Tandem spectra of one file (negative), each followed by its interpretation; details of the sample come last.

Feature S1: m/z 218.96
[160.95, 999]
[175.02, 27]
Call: Ion formula probably C8H5Cl2O3-. A better scan would help confirm this. Retention 990 s. Energy setting: 35.

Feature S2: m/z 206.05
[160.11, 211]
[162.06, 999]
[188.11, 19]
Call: Ion formula probably C10H8NO4-. A better scan would help confirm this. Retention 991 s. Energy setting: 35.

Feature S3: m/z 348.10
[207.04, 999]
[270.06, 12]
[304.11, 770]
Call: [M-H]- of C16H19N3O4S; a weak lead is Ampicillin, CC1(C)SC2C(NC(=O)C(N)c3ccccc3)C(=O)N2C1C(=O)O or something close to it. A better scan would help confirm this. Retention 992 s. Energy setting: 35.
Ranked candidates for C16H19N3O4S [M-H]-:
Ampicillin, CC1(C)SC2C(NC(=O)C(N)c3ccccc3)C(=O)N2C1C(=O)O (0.56)
CC1(C)SC2CN(NC(=O)Cc3ccccc3)C(=O)N2C1C(=O)O (0.06)
Penicillin T, CC1(C)SC2C(NC(=O)Cc3ccc(N)cc3)C(=O)N2C1C(=O)O (0.06)
cephradine, CC1=C(C(=O)O)N2C(=O)C(NC(=O)C(N)C3=CCC=CC3)C2SC1 (0.04)
other (0.28)

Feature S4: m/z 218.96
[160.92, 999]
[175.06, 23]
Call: Composition C8H5Cl2O3-; not identified further. A better scan would help confirm this. Retention 992 s. Energy setting: 35.

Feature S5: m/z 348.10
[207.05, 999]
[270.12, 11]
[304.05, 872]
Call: [M-H]- of C16H19N3O4S; a weak lead is Ampicillin, CC1(C)SC2C(NC(=O)C(N)c3ccccc3)C(=O)N2C1C(=O)O or something close to it. A better scan would help confirm this. Retention 994 s. Energy setting: 35.
Ranked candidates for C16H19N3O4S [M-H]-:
Ampicillin, CC1(C)SC2C(NC(=O)C(N)c3ccccc3)C(=O)N2C1C(=O)O (0.56)
CC1(C)SC2CN(NC(=O)Cc3ccccc3)C(=O)N2C1C(=O)O (0.06)
Penicillin T, CC1(C)SC2C(NC(=O)Cc3ccc(N)cc3)C(=O)N2C1C(=O)O (0.06)
cephradine, CC1=C(C(=O)O)N2C(=O)C(NC(=O)C(N)C3=CCC=CC3)C2SC1 (0.04)
other (0.28)

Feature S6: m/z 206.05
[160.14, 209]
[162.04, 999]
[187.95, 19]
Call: Ion formula probably C10H8NO4-. A better scan would help confirm this. Retention 995 s. Energy setting: 35.

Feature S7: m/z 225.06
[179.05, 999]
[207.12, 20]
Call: Ion formula probably C7H13O8-. A better scan would help confirm this. Retention 995 s. Energy setting: 35.

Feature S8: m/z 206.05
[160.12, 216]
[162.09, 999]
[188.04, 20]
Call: Ion formula probably C10H8NO4-. A better scan would help confirm this. Retention 996 s. Energy setting: 35.

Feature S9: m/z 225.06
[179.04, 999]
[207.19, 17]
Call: Ion formula probably C7H13O8-. A better scan would help confirm this. Retention 997 s. Energy setting: 35.

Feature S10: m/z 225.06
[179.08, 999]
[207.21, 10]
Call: Ion formula probably C7H13O8-. A better scan would help confirm this. Retention 999 s. Energy setting: 35.

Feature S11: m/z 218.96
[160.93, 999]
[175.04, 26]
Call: Ion formula probably C8H5Cl2O3-. Retention 1001 s. Energy setting: 35.

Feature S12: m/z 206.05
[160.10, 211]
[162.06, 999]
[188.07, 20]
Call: Ion formula probably C10H8NO4-. Retention 1001 s. Energy setting: 35.

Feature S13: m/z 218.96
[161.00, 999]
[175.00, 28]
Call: Ion formula probably C8H5Cl2O3-. A better scan would help confirm this. Retention 1003 s. Energy setting: 35.

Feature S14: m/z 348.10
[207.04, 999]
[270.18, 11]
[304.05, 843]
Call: [M-H]- of C16H19N3O4S; a weak lead is Ampicillin, CC1(C)SC2C(NC(=O)C(N)c3ccccc3)C(=O)N2C1C(=O)O or something close to it. A better scan would help confirm this. Retention 1004 s. Energy setting: 35.
Ranked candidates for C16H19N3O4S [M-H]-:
Ampicillin, CC1(C)SC2C(NC(=O)C(N)c3ccccc3)C(=O)N2C1C(=O)O (0.56)
CC1(C)SC2CN(NC(=O)Cc3ccccc3)C(=O)N2C1C(=O)O (0.06)
Penicillin T, CC1(C)SC2C(NC(=O)Cc3ccc(N)cc3)C(=O)N2C1C(=O)O (0.06)
cephradine, CC1=C(C(=O)O)N2C(=O)C(NC(=O)C(N)C3=CCC=CC3)C2SC1 (0.04)
other (0.28)

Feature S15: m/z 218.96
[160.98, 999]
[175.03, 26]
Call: Ion formula probably C8H5Cl2O3-. A better scan would help confirm this. Retention 1004 s. Energy setting: 35.

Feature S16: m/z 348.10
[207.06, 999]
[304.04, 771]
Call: [M-H]- of C16H19N3O4S; a weak lead is Ampicillin, CC1(C)SC2C(NC(=O)C(N)c3ccccc3)C(=O)N2C1C(=O)O or something close to it. A better scan would help confirm this. Retention 1005 s. Energy setting: 35.
Ranked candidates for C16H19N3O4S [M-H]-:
Ampicillin, CC1(C)SC2C(NC(=O)C(N)c3ccccc3)C(=O)N2C1C(=O)O (0.56)
CC1(C)SC2CN(NC(=O)Cc3ccccc3)C(=O)N2C1C(=O)O (0.06)
Penicillin T, CC1(C)SC2C(NC(=O)Cc3ccc(N)cc3)C(=O)N2C1C(=O)O (0.06)
cephradine, CC1=C(C(=O)O)N2C(=O)C(NC(=O)C(N)C3=CCC=CC3)C2SC1 (0.04)
other (0.28)

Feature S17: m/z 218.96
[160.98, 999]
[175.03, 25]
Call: Ion formula probably C8H5Cl2O3-. Retention 1005 s. Energy setting: 35.

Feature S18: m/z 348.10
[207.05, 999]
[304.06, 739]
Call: [M-H]- of C16H19N3O4S; a weak lead is Ampicillin, CC1(C)SC2C(NC(=O)C(N)c3ccccc3)C(=O)N2C1C(=O)O or something close to it. A better scan would help confirm this. Retention 1007 s. Energy setting: 35.
Ranked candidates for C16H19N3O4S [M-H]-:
Ampicillin, CC1(C)SC2C(NC(=O)C(N)c3ccccc3)C(=O)N2C1C(=O)O (0.56)
CC1(C)SC2CN(NC(=O)Cc3ccccc3)C(=O)N2C1C(=O)O (0.06)
Penicillin T, CC1(C)SC2C(NC(=O)Cc3ccc(N)cc3)C(=O)N2C1C(=O)O (0.06)
cephradine, CC1=C(C(=O)O)N2C(=O)C(NC(=O)C(N)C3=CCC=CC3)C2SC1 (0.04)
other (0.28)

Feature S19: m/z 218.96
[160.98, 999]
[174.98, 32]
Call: Ion formula probably C8H5Cl2O3-. Retention 1007 s. Energy setting: 35.

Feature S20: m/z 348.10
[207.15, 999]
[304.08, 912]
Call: Ion formula probably C16H18N3O4S-. A better scan would help confirm this. Retention 1009 s. Energy setting: 35.

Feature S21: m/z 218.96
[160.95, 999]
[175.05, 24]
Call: [M-H]- of C8H6Cl2O3; best candidate, uncertain: 2,4-Dichlorophenoxyacetic acid, O=C(O)COc1ccc(Cl)cc1Cl. Retention 1009 s. Energy setting: 35.

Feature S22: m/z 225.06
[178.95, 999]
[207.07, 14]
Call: Ion formula probably C7H13O8-. A better scan would help confirm this. Retention 1009 s. Energy setting: 35.

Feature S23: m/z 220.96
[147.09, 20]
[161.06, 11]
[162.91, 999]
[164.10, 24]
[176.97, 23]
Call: Ion formula probably C8H5Cl2O3-. What was isolated is the M+2 isotope of that ion. Retention 1010 s. Energy setting: 35.

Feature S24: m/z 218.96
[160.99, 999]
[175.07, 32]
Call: Ion formula probably C8H5Cl2O3-. A better scan would help confirm this. Retention 1011 s. Energy setting: 35.

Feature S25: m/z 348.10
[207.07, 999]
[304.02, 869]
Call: [M-H]- of C16H19N3O4S; a weak lead is Ampicillin, CC1(C)SC2C(NC(=O)C(N)c3ccccc3)C(=O)N2C1C(=O)O or something close to it. A better scan would help confirm this. Retention 1011 s. Energy setting: 35.
Ranked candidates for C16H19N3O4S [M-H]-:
Ampicillin, CC1(C)SC2C(NC(=O)C(N)c3ccccc3)C(=O)N2C1C(=O)O (0.56)
CC1(C)SC2CN(NC(=O)Cc3ccccc3)C(=O)N2C1C(=O)O (0.06)
Penicillin T, CC1(C)SC2C(NC(=O)Cc3ccc(N)cc3)C(=O)N2C1C(=O)O (0.06)
cephradine, CC1=C(C(=O)O)N2C(=O)C(NC(=O)C(N)C3=CCC=CC3)C2SC1 (0.04)
other (0.28)

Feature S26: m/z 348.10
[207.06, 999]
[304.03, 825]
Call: [M-H]- of C16H19N3O4S; a weak lead is Ampicillin, CC1(C)SC2C(NC(=O)C(N)c3ccccc3)C(=O)N2C1C(=O)O or something close to it. A better scan would help confirm this. Retention 1012 s. Energy setting: 35.
Ranked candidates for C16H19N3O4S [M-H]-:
Ampicillin, CC1(C)SC2C(NC(=O)C(N)c3ccccc3)C(=O)N2C1C(=O)O (0.56)
CC1(C)SC2CN(NC(=O)Cc3ccccc3)C(=O)N2C1C(=O)O (0.06)
Penicillin T, CC1(C)SC2C(NC(=O)Cc3ccc(N)cc3)C(=O)N2C1C(=O)O (0.06)
cephradine, CC1=C(C(=O)O)N2C(=O)C(NC(=O)C(N)C3=CCC=CC3)C2SC1 (0.04)
other (0.28)

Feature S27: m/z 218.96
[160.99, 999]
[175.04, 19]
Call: Ion formula probably C8H5Cl2O3-. Retention 1013 s. Energy setting: 35.

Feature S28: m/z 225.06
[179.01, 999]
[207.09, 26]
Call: Ion formula probably C7H13O8-. Retention 1013 s. Energy setting: 35.

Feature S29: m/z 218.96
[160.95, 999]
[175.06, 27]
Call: Ion formula probably C8H5Cl2O3-. A better scan would help confirm this. Retention 1015 s. Energy setting: 35.

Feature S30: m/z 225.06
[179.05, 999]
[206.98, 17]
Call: Ion formula probably C7H13O8-. A better scan would help confirm this. Retention 1016 s. Energy setting: 35.

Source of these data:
Listed for the study as a whole: Jatropha curcas, blank sample
Mass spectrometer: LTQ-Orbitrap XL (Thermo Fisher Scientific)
Sample: dev stage: stage 1 (female flower-buds); isolate: KDRI2022_SE15_JC0001; organism: Jatropha curcas; tissue: fruit
Project: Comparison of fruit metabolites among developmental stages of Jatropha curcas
